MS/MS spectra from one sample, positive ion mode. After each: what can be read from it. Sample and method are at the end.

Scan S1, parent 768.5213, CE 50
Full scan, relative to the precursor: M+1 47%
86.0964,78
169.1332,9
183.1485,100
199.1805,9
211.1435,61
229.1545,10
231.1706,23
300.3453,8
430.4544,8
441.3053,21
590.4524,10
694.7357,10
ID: By mass alone: 169.1332 C9H17N2O+, 86.0964 C5H12N+. RT = 1.8 min

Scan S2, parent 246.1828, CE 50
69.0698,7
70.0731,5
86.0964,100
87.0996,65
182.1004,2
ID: By mass alone: 86.0964 C5H12N+, 69.0698 C5H9+. The spectrum may be mixed. RT = 1.8 min

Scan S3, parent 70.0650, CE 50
41.0386,1 <C3H5+ (loss of CH3N)>
43.0542,2 <C3H7+ (loss of HCN)>
68.0494,1
70.0651,100 <C4H8N+ precursor>
ID: The ion is C4H8N+. RT = 1.8 min

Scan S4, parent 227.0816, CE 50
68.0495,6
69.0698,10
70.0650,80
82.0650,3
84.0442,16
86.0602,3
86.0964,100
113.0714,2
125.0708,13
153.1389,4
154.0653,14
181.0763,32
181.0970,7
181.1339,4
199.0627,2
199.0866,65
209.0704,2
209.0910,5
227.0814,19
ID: Likely formula C13H10N2O2 ([M+H]+, ion C13H11N2O2+). The spectrum may be mixed. RT = 1.9 min

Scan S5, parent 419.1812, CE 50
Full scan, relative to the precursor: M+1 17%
69.0333,6 <C4H5O+>
70.0652,6 <C4H8N+>
85.0285,10 <C4H5O2+>
86.0964,72 <C5H12N+>
91.0544,18 <C7H7+>
97.0283,28 <C5H5O2+>
103.0545,18 <C8H7+>
112.1253,4
113.0234,17 <C5H5O3+>
119.0736,13 <C8H9N+•>
120.0808,100 <C8H10N+>
124.0396,4 <C6H6NO2+>
124.8864,5
132.1025,9 <C6H14NO2+>
147.0482,5
156.0813,16 <C11H10N+>
168.0809,10 <C12H10N+>
170.0964,50 <C12H12N+>
183.0676,5
186.0916,10 <C12H12NO+>
196.0756,47 <C13H10NO+>
198.0913,85 <C13H12NO+>
214.0855,29 <C13H12NO2+>
216.1028,14
242.0797,7
260.0925,18 <C14H14NO4+>
ID: Best ion formula, uncertain: C21H27N2O7+. This spectrum alone may not be enough to confirm it. RT = 1.8 min

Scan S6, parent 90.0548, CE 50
44.0494,100 <C2H6N+ (loss of CH2O2)>
90.0552,5 <C3H8NO2+ precursor>
ID: Likely formula C3H7NO2 ([M+H]+, ion C3H8NO2+). A better scan would help confirm this. RT = 1.8 min.
Chance of each structure for C3H7NO2 [M+H]+: Alanine, CC(N)C(=O)O: 0.31; not listed: 0.69

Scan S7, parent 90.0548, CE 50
44.0494,100 <C2H6N+ (loss of CH2O2)>
50.6020,2
79.6870,2
90.0549,4 <C3H8NO2+ precursor>
ID: Likely formula C3H7NO2 ([M+H]+, ion C3H8NO2+). A better scan would help confirm this. RT = 1.9 min.
Chance of each structure for C3H7NO2 [M+H]+: Alanine, CC(N)C(=O)O: 0.31; Sarcosine, CNCC(=O)O: 0.03; beta-Alanine, NCCC(=O)O: 0.03; not listed: 0.63

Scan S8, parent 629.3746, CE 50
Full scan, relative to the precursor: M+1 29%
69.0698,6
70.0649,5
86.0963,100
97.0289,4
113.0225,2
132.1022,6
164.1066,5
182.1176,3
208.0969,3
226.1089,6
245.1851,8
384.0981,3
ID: By mass alone: 132.1022 C6H14NO2+, 86.0963 C5H12N+, 69.0698 C5H9+. RT = 1.8 min

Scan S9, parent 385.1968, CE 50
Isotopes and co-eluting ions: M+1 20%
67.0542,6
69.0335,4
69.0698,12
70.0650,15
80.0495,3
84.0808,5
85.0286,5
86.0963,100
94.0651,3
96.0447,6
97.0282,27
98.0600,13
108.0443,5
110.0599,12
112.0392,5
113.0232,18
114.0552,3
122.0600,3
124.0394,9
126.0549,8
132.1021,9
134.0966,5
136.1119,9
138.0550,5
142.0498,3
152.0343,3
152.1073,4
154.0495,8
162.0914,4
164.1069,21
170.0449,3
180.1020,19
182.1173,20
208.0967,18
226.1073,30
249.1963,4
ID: Losses from the precursor: C8H13NO5 to 182.1173. Formula candidates: C18H29N2O7+, score 0.73. The first would be C18H28N2O7 as [M+H]+. If C18H29N2O7+: assigned ions: 226.1073 C11H16NO4+, 208.0967 C11H14NO3+, 182.1173 C10H16NO2+, 180.1020 C10H14NO2+, 164.1069 C10H14NO+, 154.0495 C7H8NO3+, 138.0550 C7H8NO2+, 136.1119 C9H14N+, 134.0966 C9H12N+, 132.1021 C6H14NO2+, 126.0549 C6H8NO2+, 124.0394 C6H6NO2+, 113.0232 C5H5O3+, 112.0392 C5H6NO2+, 110.0599 C6H8NO+, 108.0443 C6H6NO+, 98.0600 C5H8NO+, 97.0282 C5H5O2+, 96.0447 C5H6NO+, 86.0963 C5H12N+, 85.0286 C4H5O2+, 84.0808 C5H10N+, 70.0650 C4H8N+, 69.0698 C5H9+, 69.0335 C4H5O+, 67.0542 C5H7+. RT = 1.8 min

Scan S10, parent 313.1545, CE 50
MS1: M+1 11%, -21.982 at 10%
70.0651,18 <C4H8N+>
72.0807,2
93.0701,2
96.0807,2
103.0541,9 <C8H7+>
120.0807,100 <C8H10N+>
170.1185,2
216.1227,4
ID: [M+H]+ of C18H20N2O3; probably Phe-Phe, NC(Cc1ccccc1)C(=O)NC(Cc1ccccc1)C(=O)O or a near isomer. RT = 1.8 min.
Chance of each structure for C18H20N2O3 [M+H]+: Phe-Phe, NC(Cc1ccccc1)C(=O)NC(Cc1ccccc1)C(=O)O: 0.81; not listed: 0.19

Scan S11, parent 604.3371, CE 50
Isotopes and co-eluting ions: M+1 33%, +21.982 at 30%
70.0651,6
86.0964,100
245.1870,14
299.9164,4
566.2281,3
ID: By mass alone: 86.0964 C5H12N+, 70.0651 C4H8N+. RT = 1.8 min

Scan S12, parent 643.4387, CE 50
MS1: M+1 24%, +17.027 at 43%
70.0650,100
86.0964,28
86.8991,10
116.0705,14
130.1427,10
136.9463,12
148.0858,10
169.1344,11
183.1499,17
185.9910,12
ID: By mass alone: 116.0705 C5H10NO2+, 86.0964 C5H12N+, 70.0650 C4H8N+. RT = 1.9 min

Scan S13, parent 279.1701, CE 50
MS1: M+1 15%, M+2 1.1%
86.0963,34 <C5H12N+>
103.0542,8 <C8H7+>
120.0807,100 <C8H10N+>
ID: [M+H]+ of C15H22N2O3; a weak lead is H-Phe-Leu-OH, CC(C)CC(NC(=O)C(N)Cc1ccccc1)C(=O)O or something close to it. Likely class: Carboxylic acids and derivatives. RT = 1.8 min

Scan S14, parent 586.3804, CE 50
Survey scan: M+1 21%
69.0698,6 <C5H9+>
70.0651,19 <C4H8N+>
72.0811,5 <C4H10N+>
86.0963,100 <C5H12N+>
95.0660,4
149.9380,4
245.1873,9
494.1216,5
513.1986,5
524.7870,4
ID: Best ion formula, uncertain: C28H52N5O8+. RT = 1.8 min

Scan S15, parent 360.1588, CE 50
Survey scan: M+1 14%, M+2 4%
55.0544,5 <C4H7+>
56.0494,28 <C3H6N+>
61.0106,14 <C2H5S+>
69.0701,3
70.0650,100 <C4H8N+>
72.0807,55 <C4H10N+>
84.0443,35 <C4H6NO+>
86.0964,36 <C5H12N+>
91.0542,2
102.0549,9 <C4H8NO2+>
104.0528,29 <C4H10NS+>
118.0863,3
120.0807,4 <C8H10N+>
129.0655,3
133.0318,19 <C5H9O2S+>
138.0912,4 <C8H12NO+>
150.0583,21 <C5H12NO2S+>
153.1022,7 <C8H13N2O+>
183.1126,23 <C9H15N2O2+>
197.1286,3
201.1037,3
201.1250,3
215.1392,6 <C10H19N2O3+>
217.1353,4
263.1387,8 <C14H19N2O3+ (loss of CH7NO2S)>
ID: Likely formula C15H25N3O5S ([M+H]+, ion C15H26N3O5S+). RT = 1.9 min

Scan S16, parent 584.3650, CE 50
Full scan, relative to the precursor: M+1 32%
69.0699,3
70.0651,23 <C4H8N+>
84.0444,5 <C4H6NO+>
86.0964,100 <C5H12N+>
132.1021,4 <C6H14NO2+>
181.0973,4
245.1869,11
260.0639,3
ID: Best ion formula, uncertain: C28H50N5O8+. RT = 1.9 min

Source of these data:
Organism: Escherichia coli
MS platform: Thermo Orbitrap Exploris 240
Dose: 4x MIC
Strain: clinical isolate
Material: culture supernatant
Time: 0 h
Project: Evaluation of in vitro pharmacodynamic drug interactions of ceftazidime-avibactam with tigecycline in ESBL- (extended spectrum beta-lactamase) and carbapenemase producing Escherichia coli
